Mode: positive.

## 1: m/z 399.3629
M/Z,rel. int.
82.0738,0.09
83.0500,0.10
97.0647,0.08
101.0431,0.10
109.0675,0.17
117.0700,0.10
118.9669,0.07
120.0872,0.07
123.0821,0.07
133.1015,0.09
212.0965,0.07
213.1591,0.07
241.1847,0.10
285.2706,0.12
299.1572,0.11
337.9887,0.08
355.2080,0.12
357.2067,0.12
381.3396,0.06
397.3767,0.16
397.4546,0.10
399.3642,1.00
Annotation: The ion is C28H47O+. This scan alone may not settle the call. Retention 9.6 min.

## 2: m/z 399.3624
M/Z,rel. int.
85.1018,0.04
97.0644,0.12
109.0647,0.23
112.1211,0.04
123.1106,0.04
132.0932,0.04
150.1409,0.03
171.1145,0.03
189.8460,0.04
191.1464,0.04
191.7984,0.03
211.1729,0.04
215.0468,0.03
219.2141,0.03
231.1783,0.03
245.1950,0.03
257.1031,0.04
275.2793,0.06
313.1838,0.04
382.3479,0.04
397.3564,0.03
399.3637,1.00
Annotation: Ion formula probably C28H47O+. Retention 9.6 min.

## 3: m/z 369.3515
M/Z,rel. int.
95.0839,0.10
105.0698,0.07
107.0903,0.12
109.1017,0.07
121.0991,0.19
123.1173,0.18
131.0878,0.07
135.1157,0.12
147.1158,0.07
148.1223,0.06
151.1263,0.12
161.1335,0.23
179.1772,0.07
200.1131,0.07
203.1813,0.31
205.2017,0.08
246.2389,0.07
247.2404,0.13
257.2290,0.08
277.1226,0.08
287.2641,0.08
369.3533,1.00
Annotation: The ion is C27H45+. Retention 9.6 min.

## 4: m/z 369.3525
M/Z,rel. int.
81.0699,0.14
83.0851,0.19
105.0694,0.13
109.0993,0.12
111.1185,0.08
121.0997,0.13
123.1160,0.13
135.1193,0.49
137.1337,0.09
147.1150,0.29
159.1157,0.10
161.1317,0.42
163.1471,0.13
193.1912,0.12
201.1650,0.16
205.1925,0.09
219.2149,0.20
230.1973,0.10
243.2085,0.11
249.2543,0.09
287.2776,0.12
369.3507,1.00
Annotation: Ion formula probably C27H45+. Retention 9.6 min.

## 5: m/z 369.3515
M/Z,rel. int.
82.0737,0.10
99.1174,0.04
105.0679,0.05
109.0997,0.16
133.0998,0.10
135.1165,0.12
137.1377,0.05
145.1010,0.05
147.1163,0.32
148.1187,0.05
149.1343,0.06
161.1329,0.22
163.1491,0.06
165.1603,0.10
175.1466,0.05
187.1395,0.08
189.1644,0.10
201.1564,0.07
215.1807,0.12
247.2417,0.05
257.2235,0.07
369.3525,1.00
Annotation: The ion is C27H45+. Retention 9.6 min.

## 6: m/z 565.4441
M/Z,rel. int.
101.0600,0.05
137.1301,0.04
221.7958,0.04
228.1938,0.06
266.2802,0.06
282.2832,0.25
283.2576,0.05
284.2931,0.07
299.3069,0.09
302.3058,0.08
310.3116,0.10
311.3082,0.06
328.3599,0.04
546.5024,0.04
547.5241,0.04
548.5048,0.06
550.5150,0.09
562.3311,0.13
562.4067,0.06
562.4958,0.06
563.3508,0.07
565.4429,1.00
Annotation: Ion formula probably C32H62NaO6+. Another ion of the same compound would help confirm this. Retention 9.8 min.

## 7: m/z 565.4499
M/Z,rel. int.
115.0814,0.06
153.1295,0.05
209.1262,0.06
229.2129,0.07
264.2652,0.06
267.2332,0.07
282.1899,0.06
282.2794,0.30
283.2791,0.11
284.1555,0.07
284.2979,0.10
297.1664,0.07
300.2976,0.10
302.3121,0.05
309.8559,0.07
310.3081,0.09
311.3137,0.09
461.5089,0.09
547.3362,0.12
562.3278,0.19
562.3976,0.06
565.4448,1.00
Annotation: No formula scored well. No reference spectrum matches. Retention 9.8 min.

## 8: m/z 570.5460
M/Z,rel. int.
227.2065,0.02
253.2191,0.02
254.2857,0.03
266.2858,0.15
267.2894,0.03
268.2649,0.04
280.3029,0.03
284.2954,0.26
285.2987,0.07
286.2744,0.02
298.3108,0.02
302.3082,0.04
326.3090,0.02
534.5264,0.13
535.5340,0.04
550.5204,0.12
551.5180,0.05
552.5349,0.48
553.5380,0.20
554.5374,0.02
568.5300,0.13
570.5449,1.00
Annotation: Tentatively the lipid Cer 35:0;O3 (C35H71NO4, [M+H]+). This scan alone may not settle the call. Retention 9.6 min.
Peaks:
570.5449 C35H72NO4+ (precursor)
552.5349 C35H70NO3+ (H2O lost)
534.5264 C35H68NO2+ (2 H2O lost)
298.3108 C19H40NO+
284.2954 C18H38NO+

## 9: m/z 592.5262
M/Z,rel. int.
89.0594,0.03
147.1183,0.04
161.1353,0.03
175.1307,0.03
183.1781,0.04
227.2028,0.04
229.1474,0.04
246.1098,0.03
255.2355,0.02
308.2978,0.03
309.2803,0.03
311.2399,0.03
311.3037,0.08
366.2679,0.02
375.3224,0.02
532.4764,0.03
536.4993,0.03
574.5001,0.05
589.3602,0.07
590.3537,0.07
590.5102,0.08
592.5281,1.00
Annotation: Ion formula probably C37H70NO4+. This scan alone may not settle the call. Retention 9.7 min.

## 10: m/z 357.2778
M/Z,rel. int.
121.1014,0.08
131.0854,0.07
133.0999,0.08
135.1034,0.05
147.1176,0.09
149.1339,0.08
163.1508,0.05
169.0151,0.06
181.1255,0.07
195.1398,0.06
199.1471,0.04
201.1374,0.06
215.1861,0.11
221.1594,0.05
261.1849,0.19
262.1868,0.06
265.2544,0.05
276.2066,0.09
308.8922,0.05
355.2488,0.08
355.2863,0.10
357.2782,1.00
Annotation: The ion is C24H37O2+. This scan alone may not settle the call. Retention 9.8 min.

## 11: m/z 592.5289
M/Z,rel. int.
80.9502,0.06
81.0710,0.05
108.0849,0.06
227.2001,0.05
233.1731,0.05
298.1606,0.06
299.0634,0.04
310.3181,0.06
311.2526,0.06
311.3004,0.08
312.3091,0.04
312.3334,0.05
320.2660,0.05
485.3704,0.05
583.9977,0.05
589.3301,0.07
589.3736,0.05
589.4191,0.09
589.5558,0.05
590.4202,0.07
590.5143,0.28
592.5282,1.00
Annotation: Ion formula probably C35H71NNaO4+. Another ion of the same compound would help confirm this. Retention 9.7 min.

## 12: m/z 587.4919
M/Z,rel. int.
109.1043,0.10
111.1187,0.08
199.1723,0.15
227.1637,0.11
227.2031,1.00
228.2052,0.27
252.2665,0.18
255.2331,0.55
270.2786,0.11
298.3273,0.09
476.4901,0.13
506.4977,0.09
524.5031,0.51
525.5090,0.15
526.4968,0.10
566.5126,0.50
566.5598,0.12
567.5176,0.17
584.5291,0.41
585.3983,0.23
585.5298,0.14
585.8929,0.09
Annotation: Ion formula probably C34H67O7+. This scan alone may not settle the call. Much of the strong signal is not assigned to this ion. Retention 9.7 min.

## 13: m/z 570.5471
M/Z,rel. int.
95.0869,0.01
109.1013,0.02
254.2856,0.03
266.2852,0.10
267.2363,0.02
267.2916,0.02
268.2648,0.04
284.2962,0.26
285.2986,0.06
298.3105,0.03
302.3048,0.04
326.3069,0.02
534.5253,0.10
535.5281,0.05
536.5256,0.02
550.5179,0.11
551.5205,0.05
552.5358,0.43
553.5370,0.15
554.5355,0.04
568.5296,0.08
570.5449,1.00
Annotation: Ion C35H72NO4+, likely [M+H]+ of C35H71NO4; structure open. Retention 9.6 min.

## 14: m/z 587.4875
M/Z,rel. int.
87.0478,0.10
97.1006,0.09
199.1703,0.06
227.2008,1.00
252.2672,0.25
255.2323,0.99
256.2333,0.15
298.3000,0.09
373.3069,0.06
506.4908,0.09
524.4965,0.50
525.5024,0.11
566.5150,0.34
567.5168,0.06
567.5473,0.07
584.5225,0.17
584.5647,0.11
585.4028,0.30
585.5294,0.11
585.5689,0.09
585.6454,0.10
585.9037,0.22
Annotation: Ion formula probably C34H67O7+. Retention 9.7 min.

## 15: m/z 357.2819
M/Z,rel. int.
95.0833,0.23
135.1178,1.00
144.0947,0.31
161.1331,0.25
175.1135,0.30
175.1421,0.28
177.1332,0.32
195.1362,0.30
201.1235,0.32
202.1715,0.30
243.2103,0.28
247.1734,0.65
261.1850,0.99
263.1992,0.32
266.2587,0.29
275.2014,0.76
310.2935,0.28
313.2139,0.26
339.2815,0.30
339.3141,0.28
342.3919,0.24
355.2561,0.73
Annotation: No formula scored well. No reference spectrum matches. Retention 9.7 min.

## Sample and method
Sample origin: Homo sapiens
Instrument: maXis impact HD
Study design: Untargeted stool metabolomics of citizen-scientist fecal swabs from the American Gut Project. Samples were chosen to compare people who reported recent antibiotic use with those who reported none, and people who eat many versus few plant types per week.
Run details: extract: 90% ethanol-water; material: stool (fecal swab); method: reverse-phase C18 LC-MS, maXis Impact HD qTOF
Dataset: American Gut Phase 1 - Metabolomics
Accession: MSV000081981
